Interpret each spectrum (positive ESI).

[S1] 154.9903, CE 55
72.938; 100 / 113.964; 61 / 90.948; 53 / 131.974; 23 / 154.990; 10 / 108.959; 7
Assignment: Reads as inorganic or metal-containing ion. Eluted at 654 s.

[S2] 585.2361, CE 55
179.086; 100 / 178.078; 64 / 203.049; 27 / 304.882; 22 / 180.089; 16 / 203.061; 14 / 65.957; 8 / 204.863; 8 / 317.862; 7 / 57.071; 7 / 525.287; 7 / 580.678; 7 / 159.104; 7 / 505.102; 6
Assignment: Ion formula probably C35H34N2NaO5+. Likely class: Fluorenes. Another ion of the same compound would help confirm this. Eluted at 659 s.
Fragment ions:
- 179.086: C14H11+
- 178.078: C14H10+•
- 57.071: C4H9+

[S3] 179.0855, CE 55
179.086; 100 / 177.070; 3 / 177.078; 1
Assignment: The ion is C14H11+. Possibly formed in the source. Eluted at 660 s.

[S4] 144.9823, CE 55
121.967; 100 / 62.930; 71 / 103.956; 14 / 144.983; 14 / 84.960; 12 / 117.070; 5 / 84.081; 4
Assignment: Reads as inorganic or metal-containing ion. Eluted at 662 s.

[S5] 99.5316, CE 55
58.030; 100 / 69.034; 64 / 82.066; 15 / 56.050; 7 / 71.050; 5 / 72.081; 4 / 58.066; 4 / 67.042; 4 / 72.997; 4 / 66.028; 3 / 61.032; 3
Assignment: Unknown. The spectrum may be mixed. Eluted at 663 s.

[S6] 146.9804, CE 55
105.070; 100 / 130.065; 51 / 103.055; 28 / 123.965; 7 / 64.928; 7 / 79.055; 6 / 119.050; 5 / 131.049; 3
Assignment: Unassigned. Eluted at 663 s.

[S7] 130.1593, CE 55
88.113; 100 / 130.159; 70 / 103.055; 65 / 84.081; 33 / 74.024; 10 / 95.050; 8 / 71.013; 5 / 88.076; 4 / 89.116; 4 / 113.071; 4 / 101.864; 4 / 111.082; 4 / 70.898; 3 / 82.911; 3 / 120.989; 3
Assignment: The ion is C8H20N+. Eluted at 664 s.

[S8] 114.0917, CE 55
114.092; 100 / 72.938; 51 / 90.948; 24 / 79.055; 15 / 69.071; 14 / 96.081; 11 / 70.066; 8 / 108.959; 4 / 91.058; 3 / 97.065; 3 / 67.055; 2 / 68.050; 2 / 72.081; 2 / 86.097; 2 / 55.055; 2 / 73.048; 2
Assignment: Ion C6H12NO+, likely [M+H]+ of C6H11NO; structure open. Eluted at 664 s.

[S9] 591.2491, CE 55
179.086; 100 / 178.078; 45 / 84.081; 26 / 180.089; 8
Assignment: Ion formula probably C36H35N2O6+. Likely class: Fluorenes. Eluted at 664 s.
Fragment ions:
- 179.086: C14H11+
- 178.078: C14H10+•
- 84.081: C5H10N+

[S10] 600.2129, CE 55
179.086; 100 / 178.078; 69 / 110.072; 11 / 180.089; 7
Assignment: Ion formula probably C36H30N3O6+. Likely class: Fluorenes. Eluted at 669 s.
Fragment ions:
- 179.086: C14H11+
- 178.078: C14H10+•
- 110.072: C5H8N3+

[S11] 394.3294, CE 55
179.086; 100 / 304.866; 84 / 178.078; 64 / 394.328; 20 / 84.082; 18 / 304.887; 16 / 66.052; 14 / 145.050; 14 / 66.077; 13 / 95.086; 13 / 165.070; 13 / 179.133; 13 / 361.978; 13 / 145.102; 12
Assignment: Ion formula probably C22H45NNaO3+. Another ion of the same compound would help confirm this. Eluted at 669 s.

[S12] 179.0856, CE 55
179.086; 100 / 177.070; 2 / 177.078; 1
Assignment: The ion is C14H11+. Eluted at 691 s.

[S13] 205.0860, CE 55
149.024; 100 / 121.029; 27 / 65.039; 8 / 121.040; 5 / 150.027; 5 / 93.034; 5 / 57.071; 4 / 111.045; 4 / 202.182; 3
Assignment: [M+H-H2O]+ of C12H14O4, probably Monobutyl phthalate, CCCCOC(=O)c1ccccc1C(=O)O. Likely class: Benzene and substituted derivatives. Eluted at 695 s.
Fragment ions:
- 149.024: C8H5O3+ (piece *C(=O)c1ccccc1C(=O)O)
- 121.029: C7H5O2+ (piece *c1ccccc1C(=O)O)
- 93.034: C6H5O+ (C6H8O2 lost)
- 65.039: C5H5+ (C7H8O3 lost)
Chance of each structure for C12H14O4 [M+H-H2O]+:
- Monobutyl phthalate, CCCCOC(=O)c1ccccc1C(=O)O: 0.71
- not listed: 0.29

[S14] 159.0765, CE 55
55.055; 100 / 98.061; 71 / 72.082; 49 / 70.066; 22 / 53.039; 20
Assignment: Ion C6H11N2O3+, likely [M+H]+ of C6H10N2O3; structure open. Eluted at 708 s.
Fragment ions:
- 98.061: C5H8NO+ (CH3NO2 lost)
- 72.082: C4H10N+ (C2HNO3 lost)
- 70.066: C4H8N+ (C2H3NO3 lost)
- 55.055: C4H7+ (C2H4N2O3 lost)
- 53.039: C4H5+ (C2H6N2O3 lost)

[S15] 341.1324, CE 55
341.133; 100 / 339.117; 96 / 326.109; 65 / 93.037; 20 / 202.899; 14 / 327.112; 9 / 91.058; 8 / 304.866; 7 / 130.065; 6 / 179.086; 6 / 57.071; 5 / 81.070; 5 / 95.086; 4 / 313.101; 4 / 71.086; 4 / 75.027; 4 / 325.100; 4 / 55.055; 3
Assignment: Tentative formulas, best first: C19H21N2O2S+ (score 0.55, explains 66%). If right, neutral C19H20N2O2S, [M+H]+. Assuming C19H21N2O2S+: fragment formulas: 313.101 C17H17N2O2S+, 130.065 C9H8N+, 95.086 C7H11+, 93.037 C3H9OS+, 91.058 C4H11S+, 81.070 C6H9+, 71.086 C5H11+, 57.071 C4H9+. Eluted at 710 s.

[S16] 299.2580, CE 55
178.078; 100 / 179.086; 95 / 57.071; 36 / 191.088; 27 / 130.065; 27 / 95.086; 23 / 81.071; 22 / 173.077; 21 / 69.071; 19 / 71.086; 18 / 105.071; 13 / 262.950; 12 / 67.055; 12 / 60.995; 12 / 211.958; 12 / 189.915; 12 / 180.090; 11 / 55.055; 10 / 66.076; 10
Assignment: Ion C18H35O3+, likely [M+H]+ of C18H34O3; structure open. Much of the strong signal is not assigned to this ion. Eluted at 712 s.

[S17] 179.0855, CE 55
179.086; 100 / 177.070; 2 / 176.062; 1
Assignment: The ion is C14H11+. Possibly formed in the source. Eluted at 713 s.

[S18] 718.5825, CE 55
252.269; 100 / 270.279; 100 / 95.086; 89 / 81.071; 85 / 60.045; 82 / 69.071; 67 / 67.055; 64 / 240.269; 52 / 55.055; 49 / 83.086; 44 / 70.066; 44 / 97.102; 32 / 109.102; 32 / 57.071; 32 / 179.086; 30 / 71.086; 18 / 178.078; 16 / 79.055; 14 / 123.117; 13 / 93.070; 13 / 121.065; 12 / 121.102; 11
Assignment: Tentatively the lipid HexCer 34:0;O3 (C40H79NO9, [M+H]+). Eluted at 713 s.
Fragment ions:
- 270.279: C17H36NO+
- 252.269: C17H34N+
- 240.269: C16H34N+
- 179.086: C14H11+
- 178.078: C14H10+•
- 123.117: C9H15+
- 121.102: C9H13+
- 121.065: C8H9O+
- 109.102: C8H13+
- 97.102: C7H13+
- 95.086: C7H11+
- 93.070: C7H9+
- 83.086: C6H11+
- 81.071: C6H9+
- 79.055: C6H7+
- 71.086: C5H11+
- 70.066: C4H8N+
- 69.071: C5H9+
- 67.055: C5H7+
- 60.045: C2H6NO+
- 57.071: C4H9+
- 55.055: C4H7+

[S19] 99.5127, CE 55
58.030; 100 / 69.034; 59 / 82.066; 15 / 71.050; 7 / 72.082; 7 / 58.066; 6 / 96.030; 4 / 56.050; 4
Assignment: Not annotated. The spectrum may be mixed. Eluted at 718 s.

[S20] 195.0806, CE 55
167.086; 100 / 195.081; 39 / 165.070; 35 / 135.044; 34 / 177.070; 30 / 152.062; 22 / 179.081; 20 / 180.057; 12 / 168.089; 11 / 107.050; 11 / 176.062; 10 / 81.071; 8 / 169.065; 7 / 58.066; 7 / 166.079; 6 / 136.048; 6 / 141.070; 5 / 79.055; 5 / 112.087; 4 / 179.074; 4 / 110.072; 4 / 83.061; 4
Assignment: Ion C14H11O+, likely [M+H]+ of C14H10O; structure open. Eluted at 745 s.
Fragment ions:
- 195.081: C14H11O+ (precursor)
- 180.057: C13H8O+•
- 177.070: C14H9+ (H2O lost)
- 176.062: C14H8+•
- 169.065: C12H9O+ (C2H2 lost)
- 167.086: C13H11+ (CO lost)
- 165.070: C13H9+ (CH2O lost)
- 152.062: C12H8+•
- 141.070: C11H9+ (C3H2O lost)
- 107.050: C7H7O+ (C7H4 lost)
- 79.055: C6H7+ (C8H4O lost)
Chance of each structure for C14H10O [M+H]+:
- 9-phenanthrol, Oc1cc2ccccc2c2ccccc12: 0.06
- 9,10-epoxy-9,10-dihydrophenanthrene, c1ccc2c(c1)-c1ccccc1C1OC21: 0.04
- 1-Hydroxyphenanthrene, Oc1cccc2c1ccc1ccccc12: 0.03
- not listed: 0.87

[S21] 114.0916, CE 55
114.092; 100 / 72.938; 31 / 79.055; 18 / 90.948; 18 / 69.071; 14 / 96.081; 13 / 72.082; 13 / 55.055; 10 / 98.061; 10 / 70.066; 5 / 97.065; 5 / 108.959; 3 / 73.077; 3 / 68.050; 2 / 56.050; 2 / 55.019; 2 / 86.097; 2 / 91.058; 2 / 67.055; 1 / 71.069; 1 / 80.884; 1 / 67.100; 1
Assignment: Ion C6H12NO+, likely [M+H]+ of C6H11NO; structure open. Eluted at 746 s.
Fragment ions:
- 114.092: C6H12NO+ (precursor)
- 98.061: C5H8NO+ (CH4 lost)
- 97.065: C6H9O+ (NH3 lost)
- 96.081: C6H10N+ (H2O lost)
- 86.097: C5H12N+ (CO lost)
- 79.055: C6H7+ (H2O + NH3 lost)
- 72.082: C4H10N+ (C2H2O lost)
- 70.066: C4H8N+ (C2H4O lost)
- 69.071: C5H9+ (CH3NO lost)
- 68.050: C4H6N+ (C2H6O lost)
- 67.055: C5H7+ (CH5NO lost)
- 56.050: C3H6N+ (C3H6O lost)
- 55.055: C4H7+ (C2H5NO lost)
- 55.019: C3H3O+ (C3H9N lost)
Chance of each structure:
- Caprolactam, OC1=NCCCCC1 as [M+H]+: 0.12
- Aminocaproic acid, NCCCCCC(=O)O as [M+H-H2O]+: 0.04
- Leucine, CC(C)CC(N)C(=O)O as [M+H-H2O]+: 0.04
- 3-iminohexan-2-one, CCCC(=N)C(C)=O as [M+H]+: 0.03
- not listed: 0.77

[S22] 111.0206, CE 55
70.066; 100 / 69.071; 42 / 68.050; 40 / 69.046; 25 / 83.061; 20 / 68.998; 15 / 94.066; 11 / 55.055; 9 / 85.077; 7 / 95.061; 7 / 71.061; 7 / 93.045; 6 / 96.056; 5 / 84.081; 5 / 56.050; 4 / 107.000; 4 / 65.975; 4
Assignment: Unknown. Eluted at 756 s.

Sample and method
Source: Bacteroides thetaiotaomicron
Mass spectrometer: Thermo Q-Exactive HF
Method: Fmoc-derivatization-LC-HRMS
Treatment: 13C-labelled inulin tracer
Time: 24 h
Material: microbial cells
Strain: ATCC 29148
Project: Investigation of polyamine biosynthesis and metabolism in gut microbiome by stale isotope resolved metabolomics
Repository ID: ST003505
